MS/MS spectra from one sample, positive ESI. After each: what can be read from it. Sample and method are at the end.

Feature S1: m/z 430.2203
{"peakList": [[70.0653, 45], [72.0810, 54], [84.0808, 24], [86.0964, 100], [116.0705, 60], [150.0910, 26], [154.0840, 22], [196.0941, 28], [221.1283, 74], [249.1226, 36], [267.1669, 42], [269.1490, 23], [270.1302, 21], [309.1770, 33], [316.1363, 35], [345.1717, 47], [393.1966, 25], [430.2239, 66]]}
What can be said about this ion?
Small ions: 116.0705 C5H10NO2+, 86.0964 C5H12N+, 84.0808 C5H10N+, 72.0810 C4H10N+, 70.0653 C4H8N+. Often a marker: 86.0964 (leucine or isoleucine immonium), 84.0808 (lysine or pipecolate immonium), 70.0653 (proline immonium); isomers are possible. Elutes at 1.5 min.

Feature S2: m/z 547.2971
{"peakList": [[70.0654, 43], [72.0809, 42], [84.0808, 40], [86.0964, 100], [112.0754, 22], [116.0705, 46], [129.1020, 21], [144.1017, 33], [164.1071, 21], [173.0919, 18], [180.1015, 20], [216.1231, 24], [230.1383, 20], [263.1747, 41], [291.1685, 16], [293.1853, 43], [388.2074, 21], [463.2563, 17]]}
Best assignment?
Small ions: 173.0919 C7H13N2O3+, 164.1071 C10H14NO+, 129.1020 C6H13N2O+, 116.0705 C5H10NO2+, 86.0964 C5H12N+, 84.0808 C5H10N+, 72.0809 C4H10N+, 70.0654 C4H8N+. Often a marker: 86.0964 (leucine or isoleucine immonium), 84.0808 (lysine or pipecolate immonium), 70.0654 (proline immonium); isomers are possible. Tentative formulas, best first: C24H43N4O10+, score 0.10. Elutes at 1.6 min.

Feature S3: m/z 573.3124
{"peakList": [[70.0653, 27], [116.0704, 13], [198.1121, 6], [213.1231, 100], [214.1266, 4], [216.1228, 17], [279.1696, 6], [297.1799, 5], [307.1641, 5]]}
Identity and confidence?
Best ion formula, uncertain: C26H45N4O10+. Elutes at 1.6 min.
Peak assignments: m/z 70.0653 C4H8N+; m/z 116.0704 C5H10NO2+; m/z 198.1121 C10H16NO3+; m/z 213.1231 C10H17N2O3+; m/z 216.1228 C10H18NO4+; m/z 279.1696 C15H23N2O3+; m/z 297.1799 C15H25N2O4+; m/z 307.1641 C16H23N2O4+

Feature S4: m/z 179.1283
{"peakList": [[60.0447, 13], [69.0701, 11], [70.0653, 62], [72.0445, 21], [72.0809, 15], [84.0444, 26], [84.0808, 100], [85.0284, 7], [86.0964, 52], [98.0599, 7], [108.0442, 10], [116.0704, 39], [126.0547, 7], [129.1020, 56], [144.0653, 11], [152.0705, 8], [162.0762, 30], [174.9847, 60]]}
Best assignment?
Small ions: 86.0964 C5H12N+, 84.0808 C5H10N+, 72.0809 C4H10N+, 70.0653 C4H8N+. Often a marker: 86.0964 (leucine or isoleucine immonium), 84.0808 (lysine or pipecolate immonium), 70.0653 (proline immonium); isomers are possible. Elutes at 1.6 min.

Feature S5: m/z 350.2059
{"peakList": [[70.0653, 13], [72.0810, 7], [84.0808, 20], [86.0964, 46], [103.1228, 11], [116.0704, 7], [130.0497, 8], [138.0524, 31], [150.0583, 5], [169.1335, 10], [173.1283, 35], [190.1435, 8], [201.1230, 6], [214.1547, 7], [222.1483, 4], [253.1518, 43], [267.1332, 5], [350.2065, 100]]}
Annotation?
Likely formula C16H29N3O4 ([M+Na]+, ion C16H29N3NaO4+). Elutes at 1.6 min.
Peak assignments: m/z 70.0653 C4H8N+; m/z 72.0810 C4H10N+; m/z 84.0808 C5H10N+; m/z 86.0964 C5H12N+; m/z 103.1228 C5H15N2+; m/z 116.0704 C5H10NO2+; m/z 130.0497 C5H8NO3+; m/z 138.0524 C5H9NNaO2+; m/z 169.1335 C9H17N2O+; m/z 173.1283 C8H17N2O2+; m/z 190.1435 C9H20NO3+; m/z 201.1230 C9H17N2O3+; m/z 214.1547 C10H20N3O2+; m/z 222.1483 C13H20NO2+; m/z 253.1518 C11H22N2NaO3+; m/z 267.1332 C13H19N2O4+; m/z 350.2065 C16H29N3NaO4+ precursor

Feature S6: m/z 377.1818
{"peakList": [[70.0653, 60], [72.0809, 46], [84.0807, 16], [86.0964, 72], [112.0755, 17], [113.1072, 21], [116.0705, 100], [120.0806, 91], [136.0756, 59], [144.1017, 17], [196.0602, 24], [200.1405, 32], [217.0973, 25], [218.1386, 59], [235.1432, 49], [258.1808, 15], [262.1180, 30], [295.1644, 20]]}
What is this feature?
[M+H]+ of C18H24N4O5; a weak lead is Phe-Asn-Pro, NC(=O)CC(NC(=O)C(N)Cc1ccccc1)C(=O)N1CCCC1C(=O)O or something close to it. Class: Carboxylic acids and derivatives. Elutes at 1.6 min.
Structure candidates for C18H24N4O5 [M+H]+, most likely first: 0.62 Phe-Asn-Pro, NC(=O)CC(NC(=O)C(N)Cc1ccccc1)C(=O)N1CCCC1C(=O)O; 0.08 Asn-Phe-Pro, NC(=O)CC(N)C(=O)NC(Cc1ccccc1)C(=O)N1CCCC1C(=O)O; 0.30 other
Peak assignments: m/z 70.0653 C4H8N+; m/z 72.0809 C4H10N+; m/z 84.0807 C5H10N+; m/z 86.0964 C5H12N+; m/z 112.0755 C6H10NO+; m/z 113.1072 C6H13N2+; m/z 116.0705 C5H10NO2+; m/z 120.0806 C8H10N+; m/z 136.0756 C8H10NO+; m/z 144.1017 C7H14NO2+; m/z 196.0602 C9H10NO4+; m/z 217.0973 C12H13N2O2+; m/z 218.1386 C10H20NO4+; m/z 235.1432 C13H19N2O2+; m/z 262.1180 C13H16N3O3+; m/z 295.1644 C15H23N2O4+

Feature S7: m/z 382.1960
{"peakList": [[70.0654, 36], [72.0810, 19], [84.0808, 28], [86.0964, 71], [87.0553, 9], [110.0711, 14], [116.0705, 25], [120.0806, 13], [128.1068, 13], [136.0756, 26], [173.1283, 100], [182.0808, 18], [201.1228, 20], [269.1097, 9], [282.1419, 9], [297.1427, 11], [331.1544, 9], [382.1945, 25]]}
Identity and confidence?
Likely formula C18H27N3O6 ([M+H]+, ion C18H28N3O6+). Class: Polypeptides. Elutes at 1.6 min.
Structure candidates for C18H27N3O6 [M+H]+, most likely first: 0.30 Ser-Leu-Tyr, CC(C)CC(NC(=O)C(N)CO)C(=O)NC(Cc1ccc(O)cc1)C(=O)O; 0.12 Ser-Ile-Tyr, CCC(C)C(NC(=O)C(N)CO)C(=O)NC(Cc1ccc(O)cc1)C(=O)O; 0.58 other
Peak assignments: m/z 70.0654 C4H8N+; m/z 72.0810 C4H10N+; m/z 84.0808 C5H10N+; m/z 86.0964 C5H12N+; m/z 87.0553 C3H7N2O+; m/z 110.0711 C5H8N3+; m/z 116.0705 C5H10NO2+; m/z 120.0806 C8H10N+; m/z 128.1068 C7H14NO+; m/z 136.0756 C8H10NO+; m/z 173.1283 C8H17N2O2+; m/z 182.0808 C9H12NO3+; m/z 201.1228 C9H17N2O3+; m/z 297.1427 C14H21N2O5+; m/z 382.1945 C18H28N3O6+ precursor

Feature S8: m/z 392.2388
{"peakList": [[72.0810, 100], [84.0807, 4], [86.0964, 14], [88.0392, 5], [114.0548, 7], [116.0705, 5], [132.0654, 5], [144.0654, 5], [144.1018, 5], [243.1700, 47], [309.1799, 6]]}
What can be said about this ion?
Best ion formula, uncertain: C17H34N3O7+. Another ion of the same compound would help confirm this. Elutes at 1.6 min.
Peak assignments: m/z 72.0810 C4H10N+; m/z 84.0807 C5H10N+; m/z 86.0964 C5H12N+; m/z 88.0392 C3H6NO2+; m/z 114.0548 C5H8NO2+; m/z 116.0705 C5H10NO2+; m/z 132.0654 C5H10NO3+; m/z 144.0654 C6H10NO3+; m/z 144.1018 C7H14NO2+; m/z 243.1700 C12H23N2O3+; m/z 309.1799 C16H25N2O4+

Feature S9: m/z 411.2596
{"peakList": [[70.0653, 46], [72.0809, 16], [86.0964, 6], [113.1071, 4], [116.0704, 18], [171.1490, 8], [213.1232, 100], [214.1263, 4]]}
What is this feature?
[M+H]+ of C20H34N4O5; probably CC(C)C(N)C(=O)NC(C(=O)N1CCCC1C(=O)N1CCCC1C(=O)O)C(C)C or a near isomer. Class: Polypeptides. Elutes at 1.6 min.
Structure candidates for C20H34N4O5 [M+H]+, most likely first: 0.74 CC(C)C(N)C(=O)NC(C(=O)N1CCCC1C(=O)N1CCCC1C(=O)O)C(C)C; 0.26 other
Peak assignments: m/z 70.0653 C4H8N+; m/z 72.0809 C4H10N+; m/z 86.0964 C5H12N+; m/z 113.1071 C6H13N2+; m/z 116.0704 C5H10NO2+; m/z 171.1490 C9H19N2O+; m/z 213.1232 C10H17N2O3+

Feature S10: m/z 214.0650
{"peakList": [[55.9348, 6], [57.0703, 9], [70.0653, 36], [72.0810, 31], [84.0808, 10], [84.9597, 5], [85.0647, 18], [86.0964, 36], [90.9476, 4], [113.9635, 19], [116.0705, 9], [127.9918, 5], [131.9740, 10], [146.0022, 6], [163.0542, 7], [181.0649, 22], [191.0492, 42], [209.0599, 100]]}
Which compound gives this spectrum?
Reads as calcium adduct ion (CaC10H12N3+). Elutes at 1.6 min.

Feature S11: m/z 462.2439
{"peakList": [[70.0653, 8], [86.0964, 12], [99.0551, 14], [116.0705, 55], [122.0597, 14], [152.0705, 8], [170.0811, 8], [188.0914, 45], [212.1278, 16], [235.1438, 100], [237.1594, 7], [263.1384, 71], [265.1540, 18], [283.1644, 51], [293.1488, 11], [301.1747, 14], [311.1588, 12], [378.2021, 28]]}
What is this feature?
Likely formula C20H35N3O9 ([M+H]+, ion C20H36N3O9+). Elutes at 1.6 min.
Structure candidates for C20H35N3O9 [M+H]+, most likely first: 0.07 CC(C)CC(NC(=O)C(C)NCC(=O)C(O)C(O)C(O)CO)C(=O)N1CCCC1C(=O)O (in silico); 0.05 CCC(C)C(NC(=O)C(C)NCC(=O)C(O)C(O)C(O)CO)C(=O)N1CCCC1C(=O)O (in silico); 0.88 other
Peak assignments: m/z 70.0653 C4H8N+; m/z 86.0964 C5H12N+; m/z 99.0551 C4H7N2O+; m/z 116.0705 C5H10NO2+; m/z 122.0597 C7H8NO+; m/z 152.0705 C8H10NO2+; m/z 170.0811 C8H12NO3+; m/z 188.0914 C8H14NO4+; m/z 212.1278 C11H18NO3+; m/z 235.1438 C13H19N2O2+; m/z 237.1594 C13H21N2O2+; m/z 265.1540 C14H21N2O3+; m/z 283.1644 C14H23N2O4+; m/z 301.1747 C14H25N2O5+; m/z 311.1588 C15H23N2O5+; m/z 378.2021 C19H28N3O5+

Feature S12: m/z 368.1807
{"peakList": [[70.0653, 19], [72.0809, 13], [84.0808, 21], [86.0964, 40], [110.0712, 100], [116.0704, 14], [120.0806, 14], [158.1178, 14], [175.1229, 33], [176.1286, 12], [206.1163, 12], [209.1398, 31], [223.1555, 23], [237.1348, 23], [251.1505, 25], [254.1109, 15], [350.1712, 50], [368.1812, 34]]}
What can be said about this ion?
Best ion formula, uncertain: C17H26N3O6+. This scan alone may not settle the call. Elutes at 1.7 min.
Peak assignments: m/z 70.0653 C4H8N+; m/z 72.0809 C4H10N+; m/z 84.0808 C5H10N+; m/z 86.0964 C5H12N+; m/z 110.0712 C5H8N3+; m/z 116.0704 C5H10NO2+; m/z 120.0806 C8H10N+; m/z 158.1178 C8H16NO2+; m/z 175.1229 C11H15N2+; m/z 206.1163 C12H16NO2+; m/z 209.1398 C12H19NO2+•; m/z 223.1555 C13H21NO2+•; m/z 237.1348 C13H19NO3+•; m/z 251.1505 C14H21NO3+•; m/z 350.1712 C17H24N3O5+; m/z 368.1812 C17H26N3O6+ precursor

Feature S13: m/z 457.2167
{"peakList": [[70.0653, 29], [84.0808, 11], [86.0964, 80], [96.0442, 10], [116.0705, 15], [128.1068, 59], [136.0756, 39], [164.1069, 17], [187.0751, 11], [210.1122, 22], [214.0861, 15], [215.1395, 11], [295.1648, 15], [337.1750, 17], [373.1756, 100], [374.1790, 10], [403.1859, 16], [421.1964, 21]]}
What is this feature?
Likely formula C21H32N2O9 ([M+H]+, ion C21H33N2O9+). Class: Carboxylic acids and derivatives. Elutes at 1.7 min.
Peak assignments: m/z 70.0653 C4H8N+; m/z 84.0808 C5H10N+; m/z 86.0964 C5H12N+; m/z 96.0442 C5H6NO+; m/z 116.0705 C5H10NO2+; m/z 128.1068 C7H14NO+; m/z 136.0756 C8H10NO+; m/z 164.1069 C10H14NO+; m/z 187.0751 C12H11O2+; m/z 210.1122 C11H16NO3+; m/z 214.0861 C13H12NO2+; m/z 215.1395 C10H19N2O3+; m/z 295.1648 C15H23N2O4+; m/z 337.1750 C17H25N2O5+; m/z 373.1756 C20H25N2O5+; m/z 403.1859 C21H27N2O6+; m/z 421.1964 C21H29N2O7+

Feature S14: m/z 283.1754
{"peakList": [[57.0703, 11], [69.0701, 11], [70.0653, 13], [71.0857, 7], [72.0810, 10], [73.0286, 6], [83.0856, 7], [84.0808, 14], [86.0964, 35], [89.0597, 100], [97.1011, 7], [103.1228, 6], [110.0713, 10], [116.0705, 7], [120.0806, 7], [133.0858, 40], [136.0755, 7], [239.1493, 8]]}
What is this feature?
Small ions: 136.0755 C8H10NO+, 133.0858 C6H13O3+, 120.0806 C8H10N+, 116.0705 C5H10NO2+, 110.0713 C5H8N3+, 103.1228 C5H15N2+, 89.0597 C4H9O2+, 86.0964 C5H12N+, 84.0808 C5H10N+, 83.0856 C6H11+, 73.0286 C3H5O2+, 72.0810 C4H10N+, 71.0857 C5H11+, 70.0653 C4H8N+, 69.0701 C5H9+, 57.0703 C4H9+. Often a marker: 133.0858 (polyethylene glycol unit), 89.0597 (polyethylene glycol unit), 86.0964 (leucine or isoleucine immonium); isomers are possible. Tentative formulas, best first: C13H23N4O3+, score 0.32. Elutes at 1.7 min.

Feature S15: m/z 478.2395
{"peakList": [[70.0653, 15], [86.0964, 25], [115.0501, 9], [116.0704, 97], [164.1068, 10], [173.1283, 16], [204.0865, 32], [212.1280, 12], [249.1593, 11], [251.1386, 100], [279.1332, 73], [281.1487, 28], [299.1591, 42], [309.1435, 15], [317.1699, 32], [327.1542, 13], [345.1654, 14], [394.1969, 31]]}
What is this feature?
Likely formula C20H35N3O10 ([M+H]+, ion C20H36N3O10+). Elutes at 1.7 min.
Structure candidates for C20H35N3O10 [M+H]+, most likely first: 0.07 CC(C)CC(NC(=O)C(CO)NCC(=O)C(O)C(O)C(O)CO)C(=O)N1CCCC1C(=O)O (in silico); 0.03 CCC(C)C(NC(=O)C(CO)NCC(=O)C(O)C(O)C(O)CO)C(=O)N1CCCC1C(=O)O (in silico); 0.90 other
Peak assignments: m/z 70.0653 C4H8N+; m/z 86.0964 C5H12N+; m/z 115.0501 C4H7N2O2+; m/z 116.0704 C5H10NO2+; m/z 164.1068 C10H14NO+; m/z 173.1283 C8H17N2O2+; m/z 204.0865 C8H14NO5+; m/z 212.1280 C11H18NO3+; m/z 249.1593 C14H21N2O2+; m/z 251.1386 C13H19N2O3+; m/z 281.1487 C14H21N2O4+; m/z 299.1591 C14H23N2O5+; m/z 317.1699 C14H25N2O6+; m/z 327.1542 C15H23N2O6+; m/z 345.1654 C15H25N2O7+; m/z 394.1969 C19H28N3O6+

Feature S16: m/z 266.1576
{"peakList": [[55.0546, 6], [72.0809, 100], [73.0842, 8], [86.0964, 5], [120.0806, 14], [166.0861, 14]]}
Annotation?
[M+H]+ of C14H20N2O3; probably Valylphenylalanine, CC(C)C(N)C(=O)NC(Cc1ccccc1)C(=O)O or a near isomer. Class: Carboxylic acids and derivatives. The selected precursor is its M+1 isotope peak. Elutes at 1.7 min.

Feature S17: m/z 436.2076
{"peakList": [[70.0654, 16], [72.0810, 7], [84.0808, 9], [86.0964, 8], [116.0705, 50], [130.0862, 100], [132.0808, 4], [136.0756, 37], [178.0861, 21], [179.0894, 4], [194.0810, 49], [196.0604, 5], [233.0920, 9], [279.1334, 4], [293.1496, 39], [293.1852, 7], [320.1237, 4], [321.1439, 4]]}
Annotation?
Best ion formula, uncertain: C21H30N3O7+. Elutes at 1.7 min.
Peak assignments: m/z 70.0654 C4H8N+; m/z 72.0810 C4H10N+; m/z 84.0808 C5H10N+; m/z 86.0964 C5H12N+; m/z 116.0705 C5H10NO2+; m/z 130.0862 C6H12NO2+; m/z 132.0808 C9H10N+; m/z 136.0756 C8H10NO+; m/z 178.0861 C10H12NO2+; m/z 194.0810 C10H12NO3+; m/z 196.0604 C9H10NO4+; m/z 233.0920 C12H13N2O3+; m/z 279.1334 C14H19N2O4+; m/z 293.1496 C15H21N2O4+; m/z 293.1852 C16H25N2O3+; m/z 320.1237 C15H18N3O5+; m/z 321.1439 C16H21N2O5+

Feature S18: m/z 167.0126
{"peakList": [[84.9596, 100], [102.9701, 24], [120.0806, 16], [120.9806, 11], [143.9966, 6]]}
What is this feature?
Reads as calcium adduct ion (CaC5H7N2O2+). Elutes at 1.7 min.

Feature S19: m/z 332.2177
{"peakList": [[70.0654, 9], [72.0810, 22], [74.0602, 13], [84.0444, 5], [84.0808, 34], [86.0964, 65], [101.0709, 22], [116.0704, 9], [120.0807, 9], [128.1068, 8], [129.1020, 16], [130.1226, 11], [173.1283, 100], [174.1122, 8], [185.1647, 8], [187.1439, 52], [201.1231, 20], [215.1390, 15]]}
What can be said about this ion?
Likely formula C15H29N3O5 ([M+H]+, ion C15H30N3O5+). Elutes at 1.7 min.
Structure candidates for C15H29N3O5 [M+H]+, most likely first: 0.20 Thr-Val-Leu, CC(C)CC(NC(=O)C(NC(=O)C(N)C(C)O)C(C)C)C(=O)O; 0.14 Thr-Val-Ile, CCC(C)C(NC(=O)C(NC(=O)C(N)C(C)O)C(C)C)C(=O)O; 0.66 other
Peak assignments: m/z 70.0654 C4H8N+; m/z 72.0810 C4H10N+; m/z 74.0602 C3H8NO+; m/z 84.0444 C4H6NO+; m/z 84.0808 C5H10N+; m/z 86.0964 C5H12N+; m/z 101.0709 C4H9N2O+; m/z 116.0704 C5H10NO2+; m/z 120.0807 C8H10N+; m/z 128.1068 C7H14NO+; m/z 129.1020 C6H13N2O+; m/z 130.1226 C7H16NO+; m/z 173.1283 C8H17N2O2+; m/z 174.1122 C8H16NO3+; m/z 185.1647 C10H21N2O+; m/z 187.1439 C9H19N2O2+; m/z 201.1231 C9H17N2O3+; m/z 215.1390 C10H19N2O3+

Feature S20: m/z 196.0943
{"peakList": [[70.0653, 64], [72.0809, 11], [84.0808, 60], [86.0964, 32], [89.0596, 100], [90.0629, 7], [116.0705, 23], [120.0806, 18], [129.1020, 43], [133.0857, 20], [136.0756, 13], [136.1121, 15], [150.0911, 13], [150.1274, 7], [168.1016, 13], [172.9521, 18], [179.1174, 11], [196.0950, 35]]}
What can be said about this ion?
Likely formula C8H15NO3 ([M+Na]+, ion C8H15NNaO3+). Another ion of the same compound would help confirm this. Elutes at 1.7 min.
Peak assignments: m/z 70.0653 C4H8N+; m/z 72.0809 C4H10N+; m/z 84.0808 C5H10N+; m/z 86.0964 C5H12N+; m/z 89.0596 C4H9O2+; m/z 116.0705 C5H10NO2+; m/z 120.0806 C8H10N+; m/z 133.0857 C6H13O3+; m/z 136.0756 C8H10NO+; m/z 196.0950 C8H15NNaO3+ precursor

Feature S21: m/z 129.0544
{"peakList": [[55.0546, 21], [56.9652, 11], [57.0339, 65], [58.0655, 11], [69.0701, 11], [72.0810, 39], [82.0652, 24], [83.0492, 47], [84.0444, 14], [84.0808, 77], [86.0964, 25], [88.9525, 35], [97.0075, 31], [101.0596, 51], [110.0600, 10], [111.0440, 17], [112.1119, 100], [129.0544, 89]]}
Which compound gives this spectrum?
Losses from the precursor: H2O to 111.0440, CO to 101.0596, CH2O2 to 83.0492, C2H2O3 to 55.0546. Small ions: 111.0440 C6H7O2+, 101.0596 C5H9O2+, 84.0444 C4H6NO+, 83.0492 C5H7O+, 69.0701 C5H9+, 57.0339 C3H5O+, 55.0546 C4H7+. Elutes at 1.7 min.

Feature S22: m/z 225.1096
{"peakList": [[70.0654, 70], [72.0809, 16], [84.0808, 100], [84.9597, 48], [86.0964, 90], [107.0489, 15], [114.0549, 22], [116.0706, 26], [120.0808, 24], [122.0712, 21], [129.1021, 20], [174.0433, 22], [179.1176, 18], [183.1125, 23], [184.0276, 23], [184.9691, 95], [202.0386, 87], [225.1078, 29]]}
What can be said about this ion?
Small ions: 129.1021 C6H13N2O+, 122.0712 C6H8N3+, 120.0808 C8H10N+, 116.0706 C5H10NO2+, 86.0964 C5H12N+, 84.0808 C5H10N+, 72.0809 C4H10N+, 70.0654 C4H8N+. Often a marker: 120.0808 (phenylalanine immonium), 86.0964 (leucine or isoleucine immonium), 84.0808 (lysine or pipecolate immonium); isomers are possible. Elutes at 1.8 min.

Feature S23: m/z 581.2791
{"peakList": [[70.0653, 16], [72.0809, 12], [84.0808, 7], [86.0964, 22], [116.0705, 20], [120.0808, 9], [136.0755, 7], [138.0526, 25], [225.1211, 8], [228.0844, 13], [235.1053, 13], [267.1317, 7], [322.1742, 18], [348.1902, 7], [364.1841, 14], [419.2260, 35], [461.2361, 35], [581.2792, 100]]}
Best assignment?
Likely formula C25H42N4O10 ([M+Na]+, ion C25H42N4NaO10+). Elutes at 1.8 min.
Peak assignments: m/z 70.0653 C4H8N+; m/z 72.0809 C4H10N+; m/z 84.0808 C5H10N+; m/z 86.0964 C5H12N+; m/z 116.0705 C5H10NO2+; m/z 120.0808 C8H10N+; m/z 136.0755 C8H10NO+; m/z 138.0526 C5H9NNaO2+; m/z 225.1211 C9H18N2NaO3+; m/z 228.0844 C8H15NNaO5+; m/z 235.1053 C10H16N2NaO3+; m/z 267.1317 C11H20N2NaO4+; m/z 322.1742 C14H25N3NaO4+; m/z 364.1841 C16H27N3NaO5+; m/z 419.2260 C19H32N4NaO5+; m/z 581.2792 C25H42N4NaO10+ precursor

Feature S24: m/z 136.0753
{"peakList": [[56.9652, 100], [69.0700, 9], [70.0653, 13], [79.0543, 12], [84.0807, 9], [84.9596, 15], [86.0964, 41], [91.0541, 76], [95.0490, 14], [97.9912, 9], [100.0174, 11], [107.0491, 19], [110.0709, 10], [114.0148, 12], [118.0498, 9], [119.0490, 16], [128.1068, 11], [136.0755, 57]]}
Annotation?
Composition C8H10NO+; not identified further. Elutes at 1.8 min.

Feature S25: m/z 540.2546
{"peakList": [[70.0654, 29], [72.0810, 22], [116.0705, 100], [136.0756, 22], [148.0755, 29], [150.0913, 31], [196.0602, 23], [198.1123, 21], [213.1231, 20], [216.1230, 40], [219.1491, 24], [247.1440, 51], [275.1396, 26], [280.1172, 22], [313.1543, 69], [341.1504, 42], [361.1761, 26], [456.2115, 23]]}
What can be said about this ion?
Likely formula C25H37N3O10 ([M+H]+, ion C25H38N3O10+). This scan alone may not settle the call. Elutes at 1.8 min.
Structure candidates for C25H37N3O10 [M+H]+, most likely first: 0.08 CC(C)C(NCC(=O)C(O)C(O)C(O)CO)C(=O)NC(Cc1ccc(O)cc1)C(=O)N1CCCC1C(=O)O (in silico); 0.04 CC(C)C(NC(=O)C(Cc1ccc(O)cc1)NCC(=O)C(O)C(O)C(O)CO)C(=O)N1CCCC1C(=O)O (in silico); 0.88 other
Peak assignments: m/z 70.0654 C4H8N+; m/z 72.0810 C4H10N+; m/z 116.0705 C5H10NO2+; m/z 136.0756 C8H10NO+; m/z 148.0755 C9H10NO+; m/z 150.0913 C9H12NO+; m/z 196.0602 C9H10NO4+; m/z 198.1123 C10H16NO3+; m/z 213.1231 C10H17N2O3+; m/z 216.1230 C10H18NO4+; m/z 219.1491 C13H19N2O+; m/z 247.1440 C14H19N2O2+; m/z 275.1396 C15H19N2O3+; m/z 280.1172 C14H18NO5+; m/z 313.1543 C18H21N2O3+; m/z 361.1761 C19H25N2O5+; m/z 456.2115 C24H30N3O6+

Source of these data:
Sample origin: Homo sapiens
Instrument: Q Exactive
Study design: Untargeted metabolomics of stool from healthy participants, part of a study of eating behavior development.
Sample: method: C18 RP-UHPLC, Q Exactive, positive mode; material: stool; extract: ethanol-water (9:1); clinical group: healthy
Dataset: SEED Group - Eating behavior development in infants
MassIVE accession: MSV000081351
